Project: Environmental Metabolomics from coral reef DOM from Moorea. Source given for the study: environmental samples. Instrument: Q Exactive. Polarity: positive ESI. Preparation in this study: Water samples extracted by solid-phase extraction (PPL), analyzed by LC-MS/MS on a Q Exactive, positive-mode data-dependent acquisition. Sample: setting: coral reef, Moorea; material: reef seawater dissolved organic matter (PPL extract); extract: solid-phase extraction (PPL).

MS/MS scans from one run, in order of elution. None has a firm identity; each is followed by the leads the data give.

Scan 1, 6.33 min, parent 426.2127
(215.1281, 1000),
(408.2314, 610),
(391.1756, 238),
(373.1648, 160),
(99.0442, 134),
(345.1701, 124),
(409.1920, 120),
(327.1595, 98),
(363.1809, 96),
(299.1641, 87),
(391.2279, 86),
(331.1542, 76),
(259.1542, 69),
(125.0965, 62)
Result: Fragments with one fitting formula: 125.0965 C8H13O+, 99.0442 C5H7O2+. No confident formula. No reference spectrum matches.

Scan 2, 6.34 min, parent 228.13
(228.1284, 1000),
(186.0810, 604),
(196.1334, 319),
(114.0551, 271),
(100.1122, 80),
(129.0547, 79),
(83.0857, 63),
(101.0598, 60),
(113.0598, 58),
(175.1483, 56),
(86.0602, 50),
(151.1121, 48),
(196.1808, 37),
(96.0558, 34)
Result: Fragments with one fitting formula: 101.0598 C5H9O2+, 100.1122 C6H14N+, 86.0602 C4H8NO+. No confident formula. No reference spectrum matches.

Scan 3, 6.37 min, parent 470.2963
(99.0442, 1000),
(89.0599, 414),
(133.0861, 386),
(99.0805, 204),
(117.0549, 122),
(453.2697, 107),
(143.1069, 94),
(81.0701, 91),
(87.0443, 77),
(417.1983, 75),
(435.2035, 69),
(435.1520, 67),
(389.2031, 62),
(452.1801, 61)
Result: Fragments with one fitting formula: 133.0861 C6H13O3+, 99.0442 C5H7O2+, 89.0599 C4H9O2+. Often a marker: 133.0861 (polyethylene glycol unit), 89.0599 (polyethylene glycol unit); isomers are possible. No confident formula. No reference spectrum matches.

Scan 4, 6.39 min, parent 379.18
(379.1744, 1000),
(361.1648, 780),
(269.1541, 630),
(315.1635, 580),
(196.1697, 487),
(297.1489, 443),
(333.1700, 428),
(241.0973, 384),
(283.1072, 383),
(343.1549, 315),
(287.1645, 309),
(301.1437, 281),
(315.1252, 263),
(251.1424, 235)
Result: Likely calcium adduct ion: CaC16H34NO4Cl+. (p = 0.50)

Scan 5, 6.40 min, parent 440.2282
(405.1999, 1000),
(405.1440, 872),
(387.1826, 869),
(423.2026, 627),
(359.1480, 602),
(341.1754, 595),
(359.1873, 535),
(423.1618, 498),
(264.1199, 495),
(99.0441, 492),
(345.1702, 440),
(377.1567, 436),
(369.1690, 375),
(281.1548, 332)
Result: Fragments with one fitting formula: 99.0441 C5H7O2+. No confident formula. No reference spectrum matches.

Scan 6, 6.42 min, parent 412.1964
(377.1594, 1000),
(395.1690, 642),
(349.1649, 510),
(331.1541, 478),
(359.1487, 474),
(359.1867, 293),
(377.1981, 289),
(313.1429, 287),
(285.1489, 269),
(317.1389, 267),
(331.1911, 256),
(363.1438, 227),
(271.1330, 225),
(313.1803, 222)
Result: No confident formula. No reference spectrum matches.

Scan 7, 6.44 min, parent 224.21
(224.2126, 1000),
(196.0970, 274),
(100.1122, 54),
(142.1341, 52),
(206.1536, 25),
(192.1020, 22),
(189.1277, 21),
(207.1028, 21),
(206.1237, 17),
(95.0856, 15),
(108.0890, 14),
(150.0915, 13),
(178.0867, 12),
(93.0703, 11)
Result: Fragments with one fitting formula: 100.1122 C6H14N+. No confident formula. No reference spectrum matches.

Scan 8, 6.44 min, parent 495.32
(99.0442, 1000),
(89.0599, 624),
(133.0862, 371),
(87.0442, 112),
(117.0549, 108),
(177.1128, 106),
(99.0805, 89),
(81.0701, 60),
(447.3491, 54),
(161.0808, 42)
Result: Fragments with one fitting formula: 133.0862 C6H13O3+, 99.0442 C5H7O2+, 89.0599 C4H9O2+. Often a marker: 133.0862 (polyethylene glycol unit), 89.0599 (polyethylene glycol unit); isomers are possible. No confident formula. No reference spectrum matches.
